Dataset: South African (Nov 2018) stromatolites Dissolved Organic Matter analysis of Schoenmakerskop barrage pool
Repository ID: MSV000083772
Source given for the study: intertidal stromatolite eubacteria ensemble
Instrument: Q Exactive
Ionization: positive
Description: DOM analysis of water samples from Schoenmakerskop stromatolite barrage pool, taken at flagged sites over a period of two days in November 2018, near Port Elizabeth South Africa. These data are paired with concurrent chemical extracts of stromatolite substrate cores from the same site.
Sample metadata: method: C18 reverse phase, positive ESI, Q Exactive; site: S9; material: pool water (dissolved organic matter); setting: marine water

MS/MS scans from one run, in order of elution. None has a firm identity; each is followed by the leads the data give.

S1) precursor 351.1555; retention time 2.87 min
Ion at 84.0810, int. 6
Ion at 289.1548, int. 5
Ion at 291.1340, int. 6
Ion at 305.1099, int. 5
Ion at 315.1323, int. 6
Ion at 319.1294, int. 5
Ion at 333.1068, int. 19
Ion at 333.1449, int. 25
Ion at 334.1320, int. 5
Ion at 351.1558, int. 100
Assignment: Best ion formula, uncertain: C17H23N2O6+. A better scan would help confirm this.

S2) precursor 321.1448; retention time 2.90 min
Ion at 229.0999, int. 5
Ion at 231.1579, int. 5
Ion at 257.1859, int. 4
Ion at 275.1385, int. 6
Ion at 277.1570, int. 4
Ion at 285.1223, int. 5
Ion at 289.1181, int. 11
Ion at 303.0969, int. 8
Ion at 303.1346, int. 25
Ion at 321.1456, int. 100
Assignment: The ion is C16H21N2O5+.

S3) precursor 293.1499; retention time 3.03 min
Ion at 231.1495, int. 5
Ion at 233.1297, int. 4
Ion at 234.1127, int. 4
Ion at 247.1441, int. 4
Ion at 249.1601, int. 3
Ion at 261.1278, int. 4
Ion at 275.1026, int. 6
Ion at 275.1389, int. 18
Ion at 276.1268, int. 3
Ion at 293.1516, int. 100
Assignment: Losses from the precursor: H2O to 275.1389, CO2 to 249.1601, CH2O2 to 247.1441, C2H4O2 to 233.1297. No formula scored well. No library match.

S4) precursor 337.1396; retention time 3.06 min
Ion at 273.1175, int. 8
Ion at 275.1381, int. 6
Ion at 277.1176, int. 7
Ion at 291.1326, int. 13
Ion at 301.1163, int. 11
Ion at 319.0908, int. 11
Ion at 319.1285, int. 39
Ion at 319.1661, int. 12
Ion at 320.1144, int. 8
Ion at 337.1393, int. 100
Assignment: Best ion formula, uncertain: C16H21N2O6+.
Peak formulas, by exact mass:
337.1393: precursor
319.1285: C16H19N2O5+
277.1176: C14H17N2O4+
275.1381: C15H19N2O3+

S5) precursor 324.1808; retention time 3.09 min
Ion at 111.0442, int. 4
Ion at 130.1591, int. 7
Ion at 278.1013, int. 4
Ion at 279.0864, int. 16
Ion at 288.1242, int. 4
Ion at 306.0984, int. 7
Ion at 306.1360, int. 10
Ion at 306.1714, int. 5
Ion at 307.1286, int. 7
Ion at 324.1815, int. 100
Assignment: Best ion formula, uncertain: C17H26NO5+.

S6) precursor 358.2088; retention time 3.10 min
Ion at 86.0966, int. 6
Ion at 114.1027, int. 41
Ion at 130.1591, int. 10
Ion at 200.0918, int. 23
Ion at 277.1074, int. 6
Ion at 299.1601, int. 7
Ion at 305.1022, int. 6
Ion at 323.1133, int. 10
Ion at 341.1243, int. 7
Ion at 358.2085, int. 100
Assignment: Likely CC(C)CC(NC(=O)C1OC1C(=O)O)C(=O)NCCCCNC(=N)N or a close isomer (C15H27N5O5, [M+H]+).
Peak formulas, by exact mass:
358.2085: precursor
299.1601: C14H23N2O5+
200.0918: C9H14NO4+
130.1591: C8H20N+
114.1027: C5H12N3+
86.0966: C5H12N+
Structure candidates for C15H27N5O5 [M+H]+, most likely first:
24% CC(C)CC(NC(=O)C1OC1C(=O)O)C(=O)NCCCCNC(=N)N
4% CCC(C)C(NC(=O)C1OC1C(=O)O)C(=O)NCCCCNC(=N)N (in silico)
3% CC(C)CC(NC(=O)C1OC1C(=O)O)C(=O)NCCCCN=CNN
69% something else

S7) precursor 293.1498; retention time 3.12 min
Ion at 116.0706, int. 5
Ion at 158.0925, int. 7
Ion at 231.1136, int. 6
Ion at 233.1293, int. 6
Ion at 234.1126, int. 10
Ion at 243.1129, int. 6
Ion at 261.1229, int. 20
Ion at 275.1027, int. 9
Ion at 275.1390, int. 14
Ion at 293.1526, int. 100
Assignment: Losses from the precursor: H2O to 275.1390, CH4O to 261.1229, C2H4O2 to 233.1293. Candidate ion formulas, none certain: C15H21N2O4+, score 0.90. Top candidate: [M+H]+ of C15H20N2O4. Under C15H21N2O4+: peaks explained: 275.1390 C15H19N2O3+, 261.1229 C14H17N2O3+, 243.1129 C14H15N2O2+, 234.1126 C13H16NO3+, 233.1293 C13H17N2O2+, 231.1136 C13H15N2O2+, 116.0706 C5H10NO2+. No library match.

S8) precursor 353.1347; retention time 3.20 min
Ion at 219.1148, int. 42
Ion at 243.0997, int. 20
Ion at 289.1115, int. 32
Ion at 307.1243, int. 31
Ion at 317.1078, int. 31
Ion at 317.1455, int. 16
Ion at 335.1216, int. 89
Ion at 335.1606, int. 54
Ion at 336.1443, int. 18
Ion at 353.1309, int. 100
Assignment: Best ion formula, uncertain: C16H21N2O7+. The call may need more than this one scan.

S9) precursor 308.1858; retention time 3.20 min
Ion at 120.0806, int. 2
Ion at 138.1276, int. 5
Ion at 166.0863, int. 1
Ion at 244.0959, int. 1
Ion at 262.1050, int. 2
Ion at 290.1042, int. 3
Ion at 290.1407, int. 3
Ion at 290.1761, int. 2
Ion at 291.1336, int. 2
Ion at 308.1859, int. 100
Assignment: C17H26NO4+; most likely C17H25NO4 as [M+H]+. No structure assigned.

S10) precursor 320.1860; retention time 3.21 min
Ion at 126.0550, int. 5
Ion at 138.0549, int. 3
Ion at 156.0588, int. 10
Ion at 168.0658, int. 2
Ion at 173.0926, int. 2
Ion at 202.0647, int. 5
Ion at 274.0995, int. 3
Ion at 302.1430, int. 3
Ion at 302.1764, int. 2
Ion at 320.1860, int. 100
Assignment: Best ion formula, uncertain: C18H26NO4+.

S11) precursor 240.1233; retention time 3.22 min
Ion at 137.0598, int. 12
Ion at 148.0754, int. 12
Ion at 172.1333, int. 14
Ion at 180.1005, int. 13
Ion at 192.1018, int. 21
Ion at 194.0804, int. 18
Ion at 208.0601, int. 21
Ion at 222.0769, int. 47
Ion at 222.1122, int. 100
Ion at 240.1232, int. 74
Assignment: C12H18NO4+; most likely C12H17NO4 as [M+H]+. No structure assigned.
Peak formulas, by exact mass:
240.1232: precursor
222.1122: C12H16NO3+
194.0804: C10H12NO3+
192.1018: C11H14NO2+
148.0754: C9H10NO+
137.0598: C8H9O2+

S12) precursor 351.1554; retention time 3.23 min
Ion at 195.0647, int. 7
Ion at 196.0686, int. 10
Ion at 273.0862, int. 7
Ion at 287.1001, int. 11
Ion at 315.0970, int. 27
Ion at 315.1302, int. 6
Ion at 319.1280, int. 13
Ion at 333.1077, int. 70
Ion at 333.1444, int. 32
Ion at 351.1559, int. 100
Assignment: Best ion formula, uncertain: C17H23N2O6+. A better scan would help confirm this.

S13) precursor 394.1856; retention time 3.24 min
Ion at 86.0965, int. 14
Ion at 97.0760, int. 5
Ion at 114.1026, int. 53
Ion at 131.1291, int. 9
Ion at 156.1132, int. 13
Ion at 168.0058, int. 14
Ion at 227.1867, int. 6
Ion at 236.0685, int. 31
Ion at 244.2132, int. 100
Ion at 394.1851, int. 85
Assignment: Fragments with one fitting formula: 156.1132 C7H14N3O+, 131.1291 C5H15N4+, 114.1026 C5H12N3+, 86.0965 C5H12N+. No formula scored well. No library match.

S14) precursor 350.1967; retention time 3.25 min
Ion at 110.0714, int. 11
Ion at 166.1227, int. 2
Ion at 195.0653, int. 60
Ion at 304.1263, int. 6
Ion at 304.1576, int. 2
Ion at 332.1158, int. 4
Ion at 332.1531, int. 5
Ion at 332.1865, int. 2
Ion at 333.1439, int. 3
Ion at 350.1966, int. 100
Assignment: Candidate ion formulas, none certain: C19H28NO5+, score 0.64. Top candidate: [M+H]+ of C19H27NO5. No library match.

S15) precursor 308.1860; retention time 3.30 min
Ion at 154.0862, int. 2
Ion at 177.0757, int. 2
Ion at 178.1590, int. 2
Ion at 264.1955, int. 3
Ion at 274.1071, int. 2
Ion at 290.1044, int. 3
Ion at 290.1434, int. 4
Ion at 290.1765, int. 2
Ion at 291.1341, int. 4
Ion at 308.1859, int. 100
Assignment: The ion is C17H26NO4+. A better scan would help confirm this.

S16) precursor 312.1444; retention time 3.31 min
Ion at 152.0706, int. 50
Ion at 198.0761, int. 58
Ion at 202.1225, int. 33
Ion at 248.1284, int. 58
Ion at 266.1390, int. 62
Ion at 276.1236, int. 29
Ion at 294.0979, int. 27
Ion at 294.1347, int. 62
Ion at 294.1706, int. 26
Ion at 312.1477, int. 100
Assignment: The ion is C15H22NO6+.
Peak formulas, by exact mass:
312.1477: precursor
276.1236: C15H18NO4+
266.1390: C14H20NO4+
248.1284: C14H18NO3+
202.1225: C13H16NO+
198.0761: C9H12NO4+
152.0706: C8H10NO2+

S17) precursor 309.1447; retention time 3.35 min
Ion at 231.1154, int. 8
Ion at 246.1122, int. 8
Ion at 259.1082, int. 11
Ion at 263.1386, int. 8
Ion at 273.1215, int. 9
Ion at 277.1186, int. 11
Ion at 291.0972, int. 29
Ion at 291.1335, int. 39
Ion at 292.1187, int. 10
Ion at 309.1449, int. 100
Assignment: C15H21N2O5+; most likely C15H20N2O5 as [M+H]+. No structure assigned.
Peak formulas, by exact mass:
309.1449: precursor
292.1187: C15H18NO5+
291.1335: C15H19N2O4+
277.1186: C14H17N2O4+
263.1386: C14H19N2O3+
259.1082: C14H15N2O3+
246.1122: C14H16NO3+

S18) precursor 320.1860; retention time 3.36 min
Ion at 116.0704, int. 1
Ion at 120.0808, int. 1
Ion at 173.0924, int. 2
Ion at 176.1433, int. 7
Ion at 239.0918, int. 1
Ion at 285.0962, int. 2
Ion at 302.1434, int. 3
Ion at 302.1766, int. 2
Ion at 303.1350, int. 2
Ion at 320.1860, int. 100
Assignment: C18H26NO4+; most likely C18H25NO4 as [M+H]+. No structure assigned.

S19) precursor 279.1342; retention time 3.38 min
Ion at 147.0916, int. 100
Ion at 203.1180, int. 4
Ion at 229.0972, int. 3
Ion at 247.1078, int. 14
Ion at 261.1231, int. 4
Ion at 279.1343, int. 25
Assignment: Tentatively alpha-ribazole, Cc1cc2ncn(C3OC(CO)C(O)C3O)c2cc1C (C14H18N2O4, [M+H]+). Class: Nucleoside and nucleotide analogues.
Peak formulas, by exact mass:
279.1343: precursor
261.1231: C14H17N2O3+
247.1078: C13H15N2O3+
203.1180: C12H15N2O+
147.0916: C9H11N2+
Structure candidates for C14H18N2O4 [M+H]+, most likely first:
70% alpha-ribazole, Cc1cc2ncn(C3OC(CO)C(O)C3O)c2cc1C
30% something else

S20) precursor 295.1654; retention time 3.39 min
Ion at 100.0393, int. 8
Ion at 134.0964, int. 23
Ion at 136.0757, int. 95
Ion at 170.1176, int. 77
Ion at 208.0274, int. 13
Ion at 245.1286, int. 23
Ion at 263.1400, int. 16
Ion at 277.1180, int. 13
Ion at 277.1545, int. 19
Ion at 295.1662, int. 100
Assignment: Likely H-Tyr-Leu-OH, CC(C)CC(NC(=O)C(N)Cc1ccc(O)cc1)C(=O)O or a close isomer (C15H22N2O4, [M+H]+). Class: Carboxylic acids and derivatives.
Peak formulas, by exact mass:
295.1662: precursor
277.1545: C15H21N2O3+
263.1400: C14H19N2O3+
245.1286: C14H17N2O2+
170.1176: C9H16NO2+
136.0757: C8H10NO+
134.0964: C9H12N+
100.0393: C4H6NO2+
Structure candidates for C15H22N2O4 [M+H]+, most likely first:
8% H-Tyr-Ile-OH, CCC(C)C(NC(=O)C(N)Cc1ccc(O)cc1)C(=O)O
4% H-Tyr-Leu-OH, CC(C)CC(NC(=O)C(N)Cc1ccc(O)cc1)C(=O)O
88% something else

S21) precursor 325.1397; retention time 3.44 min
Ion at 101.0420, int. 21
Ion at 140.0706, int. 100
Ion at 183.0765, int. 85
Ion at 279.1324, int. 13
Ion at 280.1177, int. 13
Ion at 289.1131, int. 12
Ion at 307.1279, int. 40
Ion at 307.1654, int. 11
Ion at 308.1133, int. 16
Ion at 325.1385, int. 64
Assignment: The ion is C15H21N2O6+. A better scan would help confirm this.
Peak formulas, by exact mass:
325.1385: precursor
308.1133: C15H18NO6+
307.1279: C15H19N2O5+
280.1177: C14H18NO5+
183.0765: C8H11N2O3+
140.0706: C7H10NO2+

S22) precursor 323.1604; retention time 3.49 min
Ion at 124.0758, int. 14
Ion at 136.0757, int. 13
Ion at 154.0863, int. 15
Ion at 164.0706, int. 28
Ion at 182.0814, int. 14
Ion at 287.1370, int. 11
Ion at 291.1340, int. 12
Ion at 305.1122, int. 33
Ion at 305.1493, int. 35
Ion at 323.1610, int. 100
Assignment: C16H23N2O5+; most likely C16H22N2O5 as [M+H]+. No structure assigned.
Peak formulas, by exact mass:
323.1610: precursor
305.1493: C16H21N2O4+
291.1340: C15H19N2O4+
182.0814: C9H12NO3+
164.0706: C9H10NO2+
154.0863: C8H12NO2+
136.0757: C8H10NO+
124.0758: C7H10NO+
Structure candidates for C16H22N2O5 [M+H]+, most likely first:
13% CC1CCC2C3(CCN=N3)C(=O)OC3OC4(C)CCC1C32OO4
87% something else

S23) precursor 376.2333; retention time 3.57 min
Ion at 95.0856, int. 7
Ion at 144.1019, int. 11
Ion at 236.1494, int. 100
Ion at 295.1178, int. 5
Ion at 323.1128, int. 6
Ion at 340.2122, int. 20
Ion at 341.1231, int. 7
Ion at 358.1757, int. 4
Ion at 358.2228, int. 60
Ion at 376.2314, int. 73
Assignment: Tentatively the lipid LDGTS 8:1;O (C18H33NO7, [M+H]+).
Peak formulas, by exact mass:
376.2314: precursor
358.2228: C18H32NO6+
340.2122: C18H30NO5+
236.1494: C10H22NO5+
144.1019: C7H14NO2+
95.0856: C7H11+

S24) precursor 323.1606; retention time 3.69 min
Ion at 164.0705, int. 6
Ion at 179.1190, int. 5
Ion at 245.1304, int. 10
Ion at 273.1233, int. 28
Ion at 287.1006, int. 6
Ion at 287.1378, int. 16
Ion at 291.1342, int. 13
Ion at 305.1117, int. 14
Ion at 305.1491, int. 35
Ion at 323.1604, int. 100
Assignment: Best ion formula, uncertain: C16H23N2O5+.
Peak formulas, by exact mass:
323.1604: precursor
305.1491: C16H21N2O4+
291.1342: C15H19N2O4+
273.1233: C15H17N2O3+
164.0705: C9H10NO2+

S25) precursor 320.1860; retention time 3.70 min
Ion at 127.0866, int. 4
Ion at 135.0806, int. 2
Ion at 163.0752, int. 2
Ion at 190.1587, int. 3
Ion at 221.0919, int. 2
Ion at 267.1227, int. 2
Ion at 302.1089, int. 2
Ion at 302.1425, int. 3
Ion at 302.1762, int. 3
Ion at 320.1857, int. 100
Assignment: C18H26NO4+; most likely C18H25NO4 as [M+H]+. No structure assigned.

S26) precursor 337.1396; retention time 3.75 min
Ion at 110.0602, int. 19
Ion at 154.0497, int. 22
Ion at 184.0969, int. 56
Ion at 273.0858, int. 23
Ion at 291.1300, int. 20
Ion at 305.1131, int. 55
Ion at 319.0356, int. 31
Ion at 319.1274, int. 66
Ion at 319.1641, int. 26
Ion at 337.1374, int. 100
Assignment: Losses from the precursor: CH4O to 305.1131. Fragments with one fitting formula: 154.0497 C7H8NO3+, 110.0602 C6H8NO+. No formula scored well. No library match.

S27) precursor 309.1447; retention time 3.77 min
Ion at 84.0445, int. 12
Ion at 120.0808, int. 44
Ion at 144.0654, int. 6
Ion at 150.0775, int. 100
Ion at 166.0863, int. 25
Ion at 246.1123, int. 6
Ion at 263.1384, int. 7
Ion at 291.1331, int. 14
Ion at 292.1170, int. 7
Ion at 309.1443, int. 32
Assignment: C15H21N2O5+; most likely C15H20N2O5 as [M+H]+. No structure assigned.

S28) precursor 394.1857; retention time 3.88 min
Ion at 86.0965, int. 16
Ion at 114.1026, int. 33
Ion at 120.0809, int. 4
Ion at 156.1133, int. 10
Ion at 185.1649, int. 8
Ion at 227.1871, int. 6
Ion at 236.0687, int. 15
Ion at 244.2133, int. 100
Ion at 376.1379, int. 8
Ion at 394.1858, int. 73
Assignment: Fragments with one fitting formula: 156.1133 C7H14N3O+, 114.1026 C5H12N3+, 86.0965 C5H12N+. Candidate ion formulas, none certain: C15H29ClN5O5+, score 0.09. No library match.

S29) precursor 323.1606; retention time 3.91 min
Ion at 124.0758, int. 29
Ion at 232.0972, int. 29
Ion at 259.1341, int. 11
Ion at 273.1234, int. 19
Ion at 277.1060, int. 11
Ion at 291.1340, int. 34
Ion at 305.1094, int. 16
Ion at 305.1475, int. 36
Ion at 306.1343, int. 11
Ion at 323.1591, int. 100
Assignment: The ion is C16H23N2O5+.
Peak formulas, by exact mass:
323.1591: precursor
306.1343: C16H20NO5+
291.1340: C15H19N2O4+
277.1060: C15H17O5+
273.1234: C15H17N2O3+
232.0972: C13H14NO3+
124.0758: C7H10NO+

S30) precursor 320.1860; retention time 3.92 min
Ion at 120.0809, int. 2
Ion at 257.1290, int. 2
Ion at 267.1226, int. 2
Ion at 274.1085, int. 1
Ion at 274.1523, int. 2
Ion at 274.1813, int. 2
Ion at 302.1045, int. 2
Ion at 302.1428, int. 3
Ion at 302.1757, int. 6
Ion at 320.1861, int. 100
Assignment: C18H26NO4+; most likely C18H25NO4 as [M+H]+. No structure assigned.
Peak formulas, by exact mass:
320.1861: precursor
302.1757: C18H24NO3+
120.0809: C8H10N+
Structure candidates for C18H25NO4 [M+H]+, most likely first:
29% COc1ccc(N(C)C(=O)CC2(CC(=O)O)CCCCC2)cc1
71% something else

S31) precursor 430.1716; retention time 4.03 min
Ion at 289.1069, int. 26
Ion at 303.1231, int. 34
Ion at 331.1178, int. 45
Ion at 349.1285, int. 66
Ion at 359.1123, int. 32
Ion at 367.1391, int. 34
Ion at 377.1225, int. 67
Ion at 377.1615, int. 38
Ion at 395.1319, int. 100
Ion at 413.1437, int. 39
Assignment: The ion is C19H28NO10+.
Peak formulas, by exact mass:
413.1437: C19H25O10+
377.1225: C19H21O8+
367.1391: C18H23O8+
359.1123: C19H19O7+
349.1285: C18H21O7+
331.1178: C18H19O6+
303.1231: C17H19O5+
289.1069: C16H17O5+

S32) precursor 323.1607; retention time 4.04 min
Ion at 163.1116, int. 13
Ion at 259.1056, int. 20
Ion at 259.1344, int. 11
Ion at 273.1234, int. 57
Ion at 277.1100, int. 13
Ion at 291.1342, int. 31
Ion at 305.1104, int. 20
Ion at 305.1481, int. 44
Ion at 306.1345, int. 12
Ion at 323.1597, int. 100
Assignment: Best ion formula, uncertain: C16H23N2O5+.
Peak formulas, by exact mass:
323.1597: precursor
306.1345: C16H20NO5+
291.1342: C15H19N2O4+
273.1234: C15H17N2O3+
163.1116: C11H15O+

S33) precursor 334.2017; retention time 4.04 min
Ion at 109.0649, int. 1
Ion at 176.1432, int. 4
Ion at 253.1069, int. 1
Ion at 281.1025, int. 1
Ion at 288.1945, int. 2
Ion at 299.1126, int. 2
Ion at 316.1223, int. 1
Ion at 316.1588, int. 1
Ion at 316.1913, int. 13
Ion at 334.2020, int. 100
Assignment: C19H28NO4+; most likely C19H27NO4 as [M+H]+. No structure assigned.
Peak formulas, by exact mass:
334.2020: precursor
316.1913: C19H26NO3+
176.1432: C12H18N+
109.0649: C7H9O+
Structure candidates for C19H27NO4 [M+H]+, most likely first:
9% Drotebanol, COc1ccc2c(c1OC)C13CCN(C)C(C2)C1(O)CCC(O)C3
4% C=C1CC(O)C2C(OC(=O)C2N2CCCCC2)C2C(C)C(=O)CC12
87% something else

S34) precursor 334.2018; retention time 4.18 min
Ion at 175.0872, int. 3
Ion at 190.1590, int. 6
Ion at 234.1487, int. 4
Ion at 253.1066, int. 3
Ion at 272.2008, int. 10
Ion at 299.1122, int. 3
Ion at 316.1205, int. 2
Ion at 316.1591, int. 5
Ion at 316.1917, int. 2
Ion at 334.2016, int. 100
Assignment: Best ion formula, uncertain: C19H28NO4+.
Peak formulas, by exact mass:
334.2016: precursor
316.1917: C19H26NO3+
272.2008: C18H26NO+
234.1487: C14H20NO2+
190.1590: C13H20N+
